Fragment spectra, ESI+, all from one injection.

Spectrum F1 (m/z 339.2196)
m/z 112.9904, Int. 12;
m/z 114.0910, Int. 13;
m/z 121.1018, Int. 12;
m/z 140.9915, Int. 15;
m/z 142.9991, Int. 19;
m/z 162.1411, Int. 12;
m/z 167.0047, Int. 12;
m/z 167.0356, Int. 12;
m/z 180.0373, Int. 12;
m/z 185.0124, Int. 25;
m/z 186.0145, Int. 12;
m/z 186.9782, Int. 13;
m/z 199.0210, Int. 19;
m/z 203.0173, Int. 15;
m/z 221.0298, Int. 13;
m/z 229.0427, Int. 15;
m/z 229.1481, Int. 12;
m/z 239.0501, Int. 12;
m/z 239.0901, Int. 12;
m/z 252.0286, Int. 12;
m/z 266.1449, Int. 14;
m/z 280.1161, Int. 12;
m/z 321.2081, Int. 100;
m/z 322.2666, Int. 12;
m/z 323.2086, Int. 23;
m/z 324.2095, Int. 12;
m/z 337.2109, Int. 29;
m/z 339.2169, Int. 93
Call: Precursor loses H2O to 321.2081. Low-mass fragments fit 121.1018 C9H13+. Elutes at 690 s.

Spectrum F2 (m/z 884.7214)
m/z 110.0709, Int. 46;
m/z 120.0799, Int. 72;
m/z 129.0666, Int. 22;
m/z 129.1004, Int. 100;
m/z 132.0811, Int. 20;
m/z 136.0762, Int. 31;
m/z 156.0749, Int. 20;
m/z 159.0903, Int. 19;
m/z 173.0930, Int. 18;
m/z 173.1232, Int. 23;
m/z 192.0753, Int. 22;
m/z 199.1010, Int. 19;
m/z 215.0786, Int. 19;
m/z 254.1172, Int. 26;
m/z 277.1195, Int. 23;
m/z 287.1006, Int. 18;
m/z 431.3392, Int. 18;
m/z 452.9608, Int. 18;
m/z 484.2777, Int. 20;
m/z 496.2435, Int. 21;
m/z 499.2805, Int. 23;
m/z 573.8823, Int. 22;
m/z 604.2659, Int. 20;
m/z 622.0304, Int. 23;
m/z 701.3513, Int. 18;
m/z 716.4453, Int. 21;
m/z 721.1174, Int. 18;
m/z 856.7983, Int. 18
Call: Low-mass fragments fit 136.0762 C8H10NO+, 132.0811 C9H10N+. Elutes at 458 s.

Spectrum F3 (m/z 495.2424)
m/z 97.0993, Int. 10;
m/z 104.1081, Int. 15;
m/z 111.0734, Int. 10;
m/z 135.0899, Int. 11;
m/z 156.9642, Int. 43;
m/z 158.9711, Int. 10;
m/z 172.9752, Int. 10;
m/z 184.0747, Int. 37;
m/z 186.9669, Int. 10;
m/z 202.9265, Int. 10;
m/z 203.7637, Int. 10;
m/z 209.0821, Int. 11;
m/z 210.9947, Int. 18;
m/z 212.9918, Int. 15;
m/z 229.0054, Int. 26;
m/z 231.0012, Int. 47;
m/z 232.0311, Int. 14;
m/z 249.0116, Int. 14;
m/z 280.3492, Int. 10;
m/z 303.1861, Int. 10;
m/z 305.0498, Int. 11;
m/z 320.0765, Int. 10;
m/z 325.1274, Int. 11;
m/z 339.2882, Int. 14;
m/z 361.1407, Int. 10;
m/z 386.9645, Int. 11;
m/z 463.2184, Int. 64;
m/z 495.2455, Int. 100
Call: Precursor loses CH4O to 463.2184. Low-mass fragments fit 104.1081 C5H14NO+. Elutes at 582 s.

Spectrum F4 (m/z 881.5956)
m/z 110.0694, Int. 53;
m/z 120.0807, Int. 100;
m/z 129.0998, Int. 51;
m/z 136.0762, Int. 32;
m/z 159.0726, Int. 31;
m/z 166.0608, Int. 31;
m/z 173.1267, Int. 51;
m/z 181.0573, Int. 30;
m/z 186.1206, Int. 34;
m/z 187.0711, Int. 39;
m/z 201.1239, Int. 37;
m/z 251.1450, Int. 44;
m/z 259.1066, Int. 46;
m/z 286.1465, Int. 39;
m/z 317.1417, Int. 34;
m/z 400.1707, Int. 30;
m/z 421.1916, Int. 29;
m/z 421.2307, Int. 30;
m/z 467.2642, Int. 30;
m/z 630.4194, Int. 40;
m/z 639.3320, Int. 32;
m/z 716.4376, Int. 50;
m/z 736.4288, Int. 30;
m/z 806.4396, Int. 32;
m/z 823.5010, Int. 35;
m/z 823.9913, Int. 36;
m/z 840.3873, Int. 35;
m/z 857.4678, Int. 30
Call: Low-mass fragments fit 136.0762 C8H10NO+, 120.0807 C8H10N+. Elutes at 425 s.

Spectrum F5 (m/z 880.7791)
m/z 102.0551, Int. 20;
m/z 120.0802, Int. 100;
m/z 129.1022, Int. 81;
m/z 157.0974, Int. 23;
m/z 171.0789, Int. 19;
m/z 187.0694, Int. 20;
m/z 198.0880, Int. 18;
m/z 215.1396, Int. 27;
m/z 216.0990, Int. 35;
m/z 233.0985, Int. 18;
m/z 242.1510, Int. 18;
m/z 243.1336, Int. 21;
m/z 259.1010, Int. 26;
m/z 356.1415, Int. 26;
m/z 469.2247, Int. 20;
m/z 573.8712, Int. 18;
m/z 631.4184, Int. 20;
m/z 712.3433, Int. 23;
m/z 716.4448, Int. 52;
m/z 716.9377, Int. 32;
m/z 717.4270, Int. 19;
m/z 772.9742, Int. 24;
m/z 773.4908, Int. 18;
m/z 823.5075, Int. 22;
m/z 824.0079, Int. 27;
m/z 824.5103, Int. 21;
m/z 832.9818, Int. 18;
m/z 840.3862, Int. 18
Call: Low-mass fragments fit 120.0802 C8H10N+, 102.0551 C4H8NO2+. Elutes at 414 s.

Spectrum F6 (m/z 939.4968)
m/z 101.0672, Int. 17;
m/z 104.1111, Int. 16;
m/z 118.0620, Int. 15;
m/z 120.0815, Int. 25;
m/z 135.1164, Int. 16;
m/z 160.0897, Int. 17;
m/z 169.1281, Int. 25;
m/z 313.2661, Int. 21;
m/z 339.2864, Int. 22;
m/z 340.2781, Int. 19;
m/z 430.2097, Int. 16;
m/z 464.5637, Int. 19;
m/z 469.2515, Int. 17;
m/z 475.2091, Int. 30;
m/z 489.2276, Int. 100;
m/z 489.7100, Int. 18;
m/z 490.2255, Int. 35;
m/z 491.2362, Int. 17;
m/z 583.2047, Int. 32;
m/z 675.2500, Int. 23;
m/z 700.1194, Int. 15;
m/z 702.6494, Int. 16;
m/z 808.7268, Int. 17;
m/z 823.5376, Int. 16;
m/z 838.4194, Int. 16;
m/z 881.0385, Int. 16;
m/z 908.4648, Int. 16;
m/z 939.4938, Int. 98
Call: Low-mass fragments fit 135.1164 C10H15+, 120.0815 C8H10N+. Elutes at 584 s.

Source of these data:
Source: Homo sapiens
Instrument: maXis
Study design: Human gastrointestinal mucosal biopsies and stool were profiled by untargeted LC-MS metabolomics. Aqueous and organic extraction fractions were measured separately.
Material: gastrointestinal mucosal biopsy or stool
Method: aqueous extract, maXis
Study: Human dataset
Tags: Human, Gastrointestinal tract
